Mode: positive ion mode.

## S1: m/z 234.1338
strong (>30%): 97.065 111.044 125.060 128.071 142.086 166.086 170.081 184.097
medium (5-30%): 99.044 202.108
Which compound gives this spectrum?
[M+H]+ of C10H19NO5; a weak lead is N-(4-hydroxy-2,5-dimethoxy-6-methyloxan-3-yl)acetamide, COC1OC(C)C(OC)C(O)C1NC(C)=O or something close to it. Likely class: Organooxygen compounds. (p = 0.50). Observed at 1.3 min.
Peak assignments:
97.065: C6H9O+
99.044: C5H7O2+
111.044: C6H7O2+
125.060: C7H9O2+
128.071: C6H10NO2+
142.086: C7H12NO2+ (loss of C3H8O3)
166.086: C9H12NO2+ (loss of CH8O3)
170.081: C8H12NO3+ (loss of C2H8O2)
184.097: C9H14NO3+ (loss of CH6O2)
202.108: C9H16NO4+ (loss of CH4O)

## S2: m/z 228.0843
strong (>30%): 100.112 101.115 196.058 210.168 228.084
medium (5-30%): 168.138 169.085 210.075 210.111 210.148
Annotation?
C8H15NNaO5+; most likely C8H15NO5 as [M+Na]+. No structure assigned. (p = 0.77). Observed at 1.5 min.
Peak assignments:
100.112: C6H14N+
196.058: C7H11NNaO4+ (loss of CH4O)
228.084: C8H15NNaO5+ (precursor)

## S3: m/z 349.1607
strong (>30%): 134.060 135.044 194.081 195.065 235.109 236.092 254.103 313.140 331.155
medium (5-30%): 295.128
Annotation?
C14H25N2O8+; most likely C14H24N2O8 as [M+H]+. No structure assigned. (p = 0.90). Observed at 1.2 min.
Peak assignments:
134.060: C8H8NO+
135.044: C8H7O2+
235.109: C12H15N2O3+
236.092: C12H14NO4+
254.103: C12H16NO5+ (loss of C2H9NO3)
313.140: C14H21N2O6+ (loss of 2 H2O)

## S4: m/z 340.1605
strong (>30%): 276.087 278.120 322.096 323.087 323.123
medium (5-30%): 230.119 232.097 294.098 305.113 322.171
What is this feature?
Unknown. Observed at 1.4 min.

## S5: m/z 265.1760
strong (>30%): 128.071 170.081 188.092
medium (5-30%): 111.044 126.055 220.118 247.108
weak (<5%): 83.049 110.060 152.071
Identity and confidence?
C11H25N2O5+; most likely C11H21NO5 as [M+NH4]+. No structure assigned. (p = 0.84). Observed at 1.4 min.
Peak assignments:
111.044: C6H7O2+
126.055: C6H8NO2+
128.071: C6H10NO2+
170.081: C8H12NO3+ (loss of C3H13NO2)
188.092: C8H14NO4+ (loss of C3H11NO)
220.118: C9H18NO5+ (loss of C2H7N)

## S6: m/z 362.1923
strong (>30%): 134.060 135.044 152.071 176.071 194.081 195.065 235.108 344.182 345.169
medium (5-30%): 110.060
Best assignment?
Losses from the precursor: H2O to 344.182. By mass alone: 152.071 C8H10NO2+, 110.060 C6H8NO+. Observed at 1.2 min.

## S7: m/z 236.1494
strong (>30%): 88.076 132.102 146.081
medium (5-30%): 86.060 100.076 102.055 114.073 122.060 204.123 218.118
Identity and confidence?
Tentative composition C10H22NO5+. (p = 0.56). Observed at 1.6 min.
Peak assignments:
86.060: C4H8NO+
88.076: C4H10NO+
100.076: C5H10NO+
102.055: C4H8NO2+
122.060: C7H8NO+
132.102: C6H14NO2+
146.081: C6H12NO3+ (loss of C4H10O2)
204.123: C9H18NO4+ (loss of CH4O)

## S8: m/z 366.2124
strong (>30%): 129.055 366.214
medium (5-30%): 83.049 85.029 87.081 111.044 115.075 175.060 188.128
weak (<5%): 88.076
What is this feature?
Tentative composition C16H32NO8+. (p = 0.64). Observed at 1.2 min.
Peak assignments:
83.049: C5H7O+
85.029: C4H5O2+
87.081: C5H11O+
88.076: C4H10NO+
111.044: C6H7O2+
115.075: C6H11O2+
129.055: C6H9O3+
175.060: C7H11O5+
188.128: C9H18NO3+
366.214: C16H32NO8+ (precursor)

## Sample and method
Source given for the study: environmental samples
Mass spectrometer: Q Exactive
Extract: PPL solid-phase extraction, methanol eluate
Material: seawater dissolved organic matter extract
Setting: dark incubation experiment
Title: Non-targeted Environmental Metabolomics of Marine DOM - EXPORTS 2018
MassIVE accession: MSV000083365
